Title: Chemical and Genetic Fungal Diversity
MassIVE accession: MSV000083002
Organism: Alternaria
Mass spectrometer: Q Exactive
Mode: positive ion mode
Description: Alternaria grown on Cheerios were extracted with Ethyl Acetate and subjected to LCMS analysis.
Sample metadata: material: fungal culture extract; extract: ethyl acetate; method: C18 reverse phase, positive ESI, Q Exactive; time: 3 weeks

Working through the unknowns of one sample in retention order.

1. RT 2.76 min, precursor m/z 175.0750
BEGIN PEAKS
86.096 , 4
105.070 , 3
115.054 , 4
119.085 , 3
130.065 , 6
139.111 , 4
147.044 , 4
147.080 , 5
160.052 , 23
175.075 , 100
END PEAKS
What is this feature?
Losses from the precursor: CO to 147.080, C2H4 to 147.044, C2H4O2 to 115.054. By mass alone: 130.065 C9H8N+, 119.085 C9H11+, 115.054 C9H7+, 105.070 C8H9+, 86.096 C5H12N+. Possible markers: 130.065 (indole methylene), 86.096 (leucine or isoleucine immonium).

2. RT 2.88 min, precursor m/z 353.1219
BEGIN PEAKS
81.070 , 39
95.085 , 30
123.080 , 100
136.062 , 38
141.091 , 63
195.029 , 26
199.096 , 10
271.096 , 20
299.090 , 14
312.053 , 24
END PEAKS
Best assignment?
Likely formula C17H20O8 ([M+H]+, ion C17H21O8+). This scan alone may not settle the call. (p = 0.85).
Peak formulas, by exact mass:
- 81.070 C6H9+
- 95.085 C7H11+
- 123.080 C8H11O+
- 141.091 C8H13O2+
- 195.029 C9H7O5+
- 199.096 C10H15O4+
- 271.096 C16H15O4+ (loss of CH6O4)
- 299.090 C17H15O5+ (loss of 3 H2O)

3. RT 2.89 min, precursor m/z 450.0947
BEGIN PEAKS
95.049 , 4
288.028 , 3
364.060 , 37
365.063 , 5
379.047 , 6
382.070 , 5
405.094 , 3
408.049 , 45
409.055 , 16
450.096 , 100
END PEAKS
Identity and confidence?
Losses from the precursor: C3H6 to 408.049. By mass alone: 95.049 C6H7O+.

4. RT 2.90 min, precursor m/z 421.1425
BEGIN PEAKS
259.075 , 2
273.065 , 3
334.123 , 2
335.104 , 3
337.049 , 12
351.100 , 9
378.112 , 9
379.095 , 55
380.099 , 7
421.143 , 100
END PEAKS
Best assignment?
Losses from the precursor: C3H6 to 379.095. Ranked ion formulas (unconfirmed): C20H25N2O6S+ 0.38.

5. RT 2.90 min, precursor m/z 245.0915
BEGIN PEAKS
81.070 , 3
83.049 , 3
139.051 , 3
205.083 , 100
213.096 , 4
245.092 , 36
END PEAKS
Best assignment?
Tentative composition C13H13N2O3+. This scan alone may not settle the call. Much of the strong signal is not assigned to this ion.

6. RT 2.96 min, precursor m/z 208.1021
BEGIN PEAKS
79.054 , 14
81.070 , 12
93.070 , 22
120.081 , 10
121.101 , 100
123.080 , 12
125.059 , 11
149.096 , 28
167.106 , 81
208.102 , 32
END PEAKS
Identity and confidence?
Unknown.

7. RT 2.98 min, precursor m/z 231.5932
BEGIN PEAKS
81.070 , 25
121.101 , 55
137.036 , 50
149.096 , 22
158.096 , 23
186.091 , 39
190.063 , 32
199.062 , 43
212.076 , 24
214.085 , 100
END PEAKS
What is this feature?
No annotation.

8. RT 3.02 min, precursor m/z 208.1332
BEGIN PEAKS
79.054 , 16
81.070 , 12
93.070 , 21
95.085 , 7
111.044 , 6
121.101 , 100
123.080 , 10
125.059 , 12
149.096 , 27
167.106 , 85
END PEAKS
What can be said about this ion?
Tentative composition C12H18NO2+. (p = 0.76).
Peak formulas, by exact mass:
- 79.054 C6H7+
- 81.070 C6H9+
- 93.070 C7H9+
- 95.085 C7H11+
- 111.044 C6H7O2+ (loss of C6H11N)
- 123.080 C8H11O+ (loss of C4H7NO)
- 125.059 C7H9O2+ (loss of C5H9N)
- 149.096 C10H13O+ (loss of C2H5NO)
- 167.106 C10H15O2+ (loss of C2H3N)

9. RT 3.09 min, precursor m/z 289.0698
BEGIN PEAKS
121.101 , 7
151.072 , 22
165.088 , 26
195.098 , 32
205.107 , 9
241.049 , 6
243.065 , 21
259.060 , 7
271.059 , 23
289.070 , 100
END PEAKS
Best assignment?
The ion is C15H13O6+.

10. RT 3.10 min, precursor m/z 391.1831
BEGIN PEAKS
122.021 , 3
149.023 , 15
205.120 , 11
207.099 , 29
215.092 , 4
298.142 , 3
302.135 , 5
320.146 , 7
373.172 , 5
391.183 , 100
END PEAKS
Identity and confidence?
Likely formula C18H28N2O6 ([M+Na]+, ion C18H28N2NaO6+). (p = 0.90).
Peak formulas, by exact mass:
- 122.021 C4H5NNaO2+
- 149.023 C8H5O3+
- 205.120 C11H18NaO2+
- 207.099 C10H16NaO3+
- 215.092 C10H15O5+
- 298.142 C16H21NNaO3+ (loss of C2H7NO3)
- 302.135 C15H21NNaO4+ (loss of C3H7NO2)
- 320.146 C15H23NNaO5+ (loss of C3H5NO)
- 373.172 C18H26N2NaO5+ (loss of H2O)
- 391.183 C18H28N2NaO6+ precursor

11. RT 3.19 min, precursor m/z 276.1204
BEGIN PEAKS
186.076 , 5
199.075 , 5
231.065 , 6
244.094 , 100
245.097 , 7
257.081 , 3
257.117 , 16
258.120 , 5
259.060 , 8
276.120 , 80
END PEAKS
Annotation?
Tentative composition C13H19NNaO4+. (p = 0.57).
Peak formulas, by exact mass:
- 186.076 C8H12NO4+ (loss of C5H7Na)
- 199.075 C13H11O2+ (loss of H8NNaO2)
- 244.094 C12H15NNaO3+ (loss of CH4O)
- 276.120 C13H19NNaO4+ precursor

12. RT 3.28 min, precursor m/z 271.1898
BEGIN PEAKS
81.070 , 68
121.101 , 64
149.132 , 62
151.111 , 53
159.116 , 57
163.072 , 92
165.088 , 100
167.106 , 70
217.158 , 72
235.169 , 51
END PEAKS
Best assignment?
Likely formula C15H26O4 ([M+H]+, ion C15H27O4+). (p = 0.84).
Peak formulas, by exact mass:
- 81.070 C6H9+
- 149.132 C11H17+
- 151.111 C10H15O+
- 159.116 C12H15+
- 167.106 C10H15O2+
- 217.158 C15H21O+ (loss of 3 H2O)
- 235.169 C15H23O2+ (loss of 2 H2O)

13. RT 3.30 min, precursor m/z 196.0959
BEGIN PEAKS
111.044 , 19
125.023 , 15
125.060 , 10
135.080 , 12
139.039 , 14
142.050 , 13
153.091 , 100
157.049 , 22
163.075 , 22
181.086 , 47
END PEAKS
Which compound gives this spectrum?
Tentative composition C10H14NO3+. (p = 0.86).
Peak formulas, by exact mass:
- 111.044 C6H7O2+ (loss of C4H7NO)
- 125.023 C6H5O3+ (loss of C4H9N)
- 125.060 C7H9O2+ (loss of C3H5NO)
- 135.080 C9H11O+ (loss of CH3NO2)
- 139.039 C7H7O3+ (loss of C3H7N)
- 142.050 C6H8NO3+ (loss of C4H6)
- 153.091 C9H13O2+ (loss of HNCO)

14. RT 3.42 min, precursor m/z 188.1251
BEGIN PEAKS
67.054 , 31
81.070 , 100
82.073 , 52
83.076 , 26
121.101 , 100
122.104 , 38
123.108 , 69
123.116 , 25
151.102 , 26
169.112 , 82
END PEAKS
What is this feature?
Unknown.

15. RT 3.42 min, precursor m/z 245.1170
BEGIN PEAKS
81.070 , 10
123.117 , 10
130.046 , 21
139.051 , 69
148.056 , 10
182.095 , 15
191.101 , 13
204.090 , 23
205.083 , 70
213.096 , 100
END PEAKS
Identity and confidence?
Tentative composition C15H17O3+. May be an in-source fragment. Much of the strong signal is not assigned to this ion.

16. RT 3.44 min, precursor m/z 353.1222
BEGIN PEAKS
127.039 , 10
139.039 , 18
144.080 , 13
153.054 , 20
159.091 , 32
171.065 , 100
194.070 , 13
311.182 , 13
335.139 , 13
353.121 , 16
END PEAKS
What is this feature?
Tentative composition C17H21O8+. (p = 0.59).
Chance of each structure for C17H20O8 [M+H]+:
- COC1C(COC(=O)c2ccccc2)OC(OC(C)=O)C1OC(C)=O (0.14)
- CC(=O)OC1OC(C(C)OC(=O)c2ccccc2)C(O)C1OC(C)=O (0.04)
- COC(=O)C=CC(OC(=O)c1ccccc1)C1OC(OC)C(O)C1O (0.03)
- none of these (0.79)
Peak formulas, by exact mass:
- 127.039 C6H7O3+
- 139.039 C7H7O3+
- 153.054 C8H9O3+
- 171.065 C8H11O4+
- 353.121 C17H21O8+ precursor

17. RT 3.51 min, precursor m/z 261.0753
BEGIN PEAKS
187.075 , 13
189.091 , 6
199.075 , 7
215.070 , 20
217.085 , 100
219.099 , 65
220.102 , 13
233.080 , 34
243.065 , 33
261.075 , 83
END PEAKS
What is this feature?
Likely formula C14H12O5 ([M+H]+, ion C14H13O5+). (p = 0.88).
Chance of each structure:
- 1-deoxyrubralactone, COc1cc(O)c2c(=O)oc3c(c2c1)C(C)CC3=O as [M+H]+ (0.19)
- Alternarienonic acid, COc1cc(O)c(C(=O)O)c(C2=C(C)CC(O)C2=O)c1 as [M+H-H2O]+ (0.07)
- none of these (0.74)
Peak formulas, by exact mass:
- 187.075 C12H11O2+ (loss of C2H2O3)
- 189.091 C12H13O2+ (loss of C2O3)
- 199.075 C13H11O2+ (loss of CH2O3)
- 215.070 C13H11O3+ (loss of CH2O2)
- 217.085 C13H13O3+ (loss of CO2)
- 233.080 C13H13O4+ (loss of CO)
- 243.065 C14H11O4+ (loss of H2O)
- 261.075 C14H13O5+ precursor

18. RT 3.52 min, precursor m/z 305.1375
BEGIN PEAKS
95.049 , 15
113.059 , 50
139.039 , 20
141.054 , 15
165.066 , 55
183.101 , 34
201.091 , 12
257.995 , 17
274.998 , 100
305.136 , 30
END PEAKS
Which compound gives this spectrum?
Tentative composition C17H21O5+. Much of the strong signal is not assigned to this ion.

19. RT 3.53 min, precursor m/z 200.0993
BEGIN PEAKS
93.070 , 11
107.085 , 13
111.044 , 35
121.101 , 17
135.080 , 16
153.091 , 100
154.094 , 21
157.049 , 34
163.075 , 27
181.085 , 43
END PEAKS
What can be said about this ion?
Likely formula C10H14O4 ([M+H]+, ion C10H15O4+). The selected precursor is its M+1 isotope peak. (p = 0.92)

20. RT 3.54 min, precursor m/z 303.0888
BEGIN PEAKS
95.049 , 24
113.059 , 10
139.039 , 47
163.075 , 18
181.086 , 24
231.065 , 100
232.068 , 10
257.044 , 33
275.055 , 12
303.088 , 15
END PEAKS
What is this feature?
Tentative composition C13H19O6S+. Another ion of the same compound would help confirm this. (p = 0.51).
Peak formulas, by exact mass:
- 95.049 C6H7O+
- 113.059 C6H9O2+
- 139.039 C7H7O3+
- 163.075 C10H11O2+
- 181.086 C10H13O3+
- 231.065 C13H11O4+ (loss of H8O2S)
- 303.088 C13H19O6S+ precursor

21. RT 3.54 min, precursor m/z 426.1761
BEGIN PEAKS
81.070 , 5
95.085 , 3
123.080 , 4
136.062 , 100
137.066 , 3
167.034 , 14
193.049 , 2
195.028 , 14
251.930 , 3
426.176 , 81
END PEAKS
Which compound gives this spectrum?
Likely formula C21H23N5O5 ([M+H]+, ion C21H24N5O5+). (p = 0.88).
Chance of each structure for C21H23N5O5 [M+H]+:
- CC1CCCC(n2cnc3c(N)ncnc32)CC(=O)c2c(O)cc(O)cc2CC(=O)O1 (in silico) (0.17)
- none of these (0.83)
Peak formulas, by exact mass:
- 81.070 C6H9+
- 136.062 C5H6N5+
- 167.034 C8H7O4+
- 195.028 C9H7O5+
- 426.176 C21H24N5O5+ precursor

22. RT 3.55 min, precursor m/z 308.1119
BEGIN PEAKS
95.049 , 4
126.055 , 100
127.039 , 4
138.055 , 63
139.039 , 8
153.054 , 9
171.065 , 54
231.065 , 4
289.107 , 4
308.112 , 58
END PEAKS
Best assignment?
Likely formula C15H17NO6 ([M+H]+, ion C15H18NO6+). (p = 0.84).
Peak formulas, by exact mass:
- 126.055 C6H8NO2+
- 127.039 C6H7O3+
- 138.055 C7H8NO2+
- 139.039 C7H7O3+
- 153.054 C8H9O3+
- 171.065 C8H11O4+
- 231.065 C13H11O4+ (loss of C2H7NO2)
- 308.112 C15H18NO6+ precursor

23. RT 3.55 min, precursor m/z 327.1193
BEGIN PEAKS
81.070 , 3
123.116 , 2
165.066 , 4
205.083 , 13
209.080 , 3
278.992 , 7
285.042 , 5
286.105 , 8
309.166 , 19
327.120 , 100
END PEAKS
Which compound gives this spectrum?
By mass alone: 123.116 C9H15+, 81.070 C6H9+.

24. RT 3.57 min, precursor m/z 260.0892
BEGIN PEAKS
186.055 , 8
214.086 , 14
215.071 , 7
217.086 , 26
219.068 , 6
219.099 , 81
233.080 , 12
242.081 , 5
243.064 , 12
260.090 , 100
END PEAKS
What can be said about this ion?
Tentative composition C12H15NNaO4+. Another ion of the same compound would help confirm this.

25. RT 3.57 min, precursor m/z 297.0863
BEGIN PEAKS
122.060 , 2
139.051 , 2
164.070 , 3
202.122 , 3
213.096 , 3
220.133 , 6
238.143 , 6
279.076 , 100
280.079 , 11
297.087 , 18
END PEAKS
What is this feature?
Likely formula C16H12N2O4 ([M+H]+, ion C16H13N2O4+). (p = 0.73).
Chance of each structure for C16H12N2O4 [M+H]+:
- 3-hydroxy-3-(3-hydroxy-2-oxo-1H-indol-3-yl)-1H-indol-2-one, O=C1Nc2ccccc2C1(O)C1(O)C(=O)Nc2ccccc21 (0.13)
- none of these (0.87)
Peak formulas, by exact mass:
- 279.076 C16H11N2O3+ (loss of H2O)
- 297.087 C16H13N2O4+ precursor

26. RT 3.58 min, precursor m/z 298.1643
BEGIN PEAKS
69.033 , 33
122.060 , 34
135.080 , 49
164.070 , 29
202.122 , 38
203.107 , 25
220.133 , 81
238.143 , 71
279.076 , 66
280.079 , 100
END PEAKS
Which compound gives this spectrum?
The ion is C15H24NO5+. (p = 1.00).
Peak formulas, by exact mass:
- 69.033 C4H5O+
- 122.060 C7H8NO+
- 135.080 C9H11O+
- 164.070 C9H10NO2+
- 202.122 C13H16NO+ (loss of C2H8O4)
- 203.107 C13H15O2+ (loss of C2H9NO3)
- 220.133 C13H18NO2+ (loss of C2H6O3)
- 238.143 C13H20NO3+ (loss of C2H4O2)

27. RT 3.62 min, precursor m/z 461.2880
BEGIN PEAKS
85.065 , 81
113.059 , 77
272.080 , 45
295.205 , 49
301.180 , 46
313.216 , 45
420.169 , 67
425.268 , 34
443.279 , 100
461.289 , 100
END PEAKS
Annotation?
Likely formula C27H40O6 ([M+H]+, ion C27H41O6+). (p = 0.87).
Peak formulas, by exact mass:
- 85.065 C5H9O+
- 113.059 C6H9O2+
- 295.205 C21H27O+
- 301.180 C19H25O3+
- 313.216 C21H29O2+
- 425.268 C27H37O4+ (loss of 2 H2O)
- 443.279 C27H39O5+ (loss of H2O)
- 461.289 C27H41O6+ precursor

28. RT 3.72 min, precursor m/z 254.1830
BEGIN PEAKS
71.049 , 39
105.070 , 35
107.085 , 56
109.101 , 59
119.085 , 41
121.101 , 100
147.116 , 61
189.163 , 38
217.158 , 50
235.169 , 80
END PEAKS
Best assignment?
Likely formula C15H24O3 ([M+H]+, ion C15H25O3+). The selected precursor is its M+1 isotope peak. (p = 0.79)

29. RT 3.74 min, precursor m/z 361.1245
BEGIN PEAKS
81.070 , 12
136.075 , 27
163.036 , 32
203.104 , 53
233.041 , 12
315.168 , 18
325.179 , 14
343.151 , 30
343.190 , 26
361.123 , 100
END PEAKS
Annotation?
Tentative composition C17H22NaO7+. (p = 0.60).
Peak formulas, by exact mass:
- 81.070 C6H9+
- 163.036 C7H8NaO3+
- 203.104 C11H16NaO2+
- 233.041 C10H10NaO5+
- 361.123 C17H22NaO7+ precursor

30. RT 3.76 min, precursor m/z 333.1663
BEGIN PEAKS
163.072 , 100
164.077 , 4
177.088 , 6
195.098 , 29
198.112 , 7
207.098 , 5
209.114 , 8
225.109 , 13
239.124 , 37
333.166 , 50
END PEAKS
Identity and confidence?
Tentative composition C17H26NaO5+. (p = 0.63).
Peak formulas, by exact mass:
- 163.072 C8H12NaO2+
- 177.088 C9H14NaO2+
- 195.098 C9H16NaO3+
- 207.098 C10H16NaO3+
- 209.114 C10H18NaO3+
- 225.109 C10H18NaO4+
- 239.124 C11H20NaO4+ (loss of C6H6O)
- 333.166 C17H26NaO5+ precursor
